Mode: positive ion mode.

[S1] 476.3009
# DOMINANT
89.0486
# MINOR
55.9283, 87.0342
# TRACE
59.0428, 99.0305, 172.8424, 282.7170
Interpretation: Best ion formula, uncertain: C20H46NO11+. A better scan would help confirm this. It comes off at 1.1 min.

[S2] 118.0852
# DOMINANT
50.0156, 51.0224 [C4H3+ (CH9NO2 lost)]
# MAJOR
58.0648 [C3H8N+ (C2H4O2 lost)]
# MINOR
56.0458, 74.0117, 75.0147
# TRACE
61.0065, 62.9309, 72.9357
Interpretation: Best ion formula, uncertain: C5H12NO2+. Confidence 0.67. It comes off at 1.2 min.

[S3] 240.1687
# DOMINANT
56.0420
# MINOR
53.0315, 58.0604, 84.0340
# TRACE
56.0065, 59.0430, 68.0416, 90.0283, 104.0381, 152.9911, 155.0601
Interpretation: Best ion formula, uncertain: C12H22N3O2+. A better scan would help confirm this. Some main peaks are unassigned, so the spectrum may be mixed. It comes off at 1.0 min.

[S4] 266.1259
# DOMINANT
65.0382 [C5H5+]
# MAJOR
51.0223 [C4H3+], 77.0380 [C6H5+], 92.0480 [C6H6N+]
# TRACE
52.0253, 56.9391, 66.0400, 78.0444, 79.0534, 81.0309, 93.0515, 97.0384 [C4H5N2O+], 115.0514, 167.0594, 177.0498, 182.0734, 193.0775, 220.0871 [C14H10N3+ (C2H6O lost)]
Interpretation: C16H16N3O+; most likely C16H15N3O as [M+H]+. No structure assigned. Confidence 0.73. It comes off at 1.2 min.

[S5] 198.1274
# DOMINANT
51.0221 [C4H3+]
# MAJOR
77.0366
# MINOR
56.9649, 105.0522, 115.0496, 139.0540 [C11H7+ (C3H9N lost)], 167.0706
# TRACE
51.9102, 66.0433, 76.0330, 89.0373, 91.0506, 102.0300, 103.0515, 104.0447, 151.0517, 166.0595, 180.0810
Interpretation: Best ion formula, uncertain: C14H16N+. This spectrum alone may not be enough to confirm it. Confidence 0.62. It comes off at 1.1 min.

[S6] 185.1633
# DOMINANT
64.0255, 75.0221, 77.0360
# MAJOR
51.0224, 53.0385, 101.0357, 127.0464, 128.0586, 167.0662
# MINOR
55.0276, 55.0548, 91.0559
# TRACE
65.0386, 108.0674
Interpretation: Best ion formula, uncertain: C10H21N2O+. A better scan would help confirm this. Some main peaks are unassigned, so the spectrum may be mixed. It comes off at 1.2 min.

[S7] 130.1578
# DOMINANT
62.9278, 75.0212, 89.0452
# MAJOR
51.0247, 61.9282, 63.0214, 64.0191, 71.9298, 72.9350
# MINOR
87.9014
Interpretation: The ion is C8H20N+. A better scan would help confirm this. Some main peaks are unassigned, so the spectrum may be mixed. It comes off at 1.1 min.

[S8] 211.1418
# DOMINANT
77.0379 [C6H5+]
# MAJOR
51.0210
# MINOR
65.0374 [C5H5+], 70.0646 [C4H8N+], 94.0592, 103.0521, 115.0516
# TRACE
92.0460, 182.0956
Interpretation: C11H19N2O2+; most likely C11H18N2O2 as [M+H]+. No structure assigned. Class: Carboxylic acids and derivatives. A better scan would help confirm this. Confidence 0.91. It comes off at 1.2 min.
Candidates for C11H18N2O2 [M+H]+, with the chance of each: Cyclo(proline-leucine), CC(C)CC1NC(=O)C2CCCN2C1=O, p=47% | something else, p=53%

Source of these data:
Species: Antarctic bacteria
Instrument: Agilent QTOF
Preparation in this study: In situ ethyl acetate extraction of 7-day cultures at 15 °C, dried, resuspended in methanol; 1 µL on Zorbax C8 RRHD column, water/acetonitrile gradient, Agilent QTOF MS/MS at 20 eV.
Medium: ES
Dataset: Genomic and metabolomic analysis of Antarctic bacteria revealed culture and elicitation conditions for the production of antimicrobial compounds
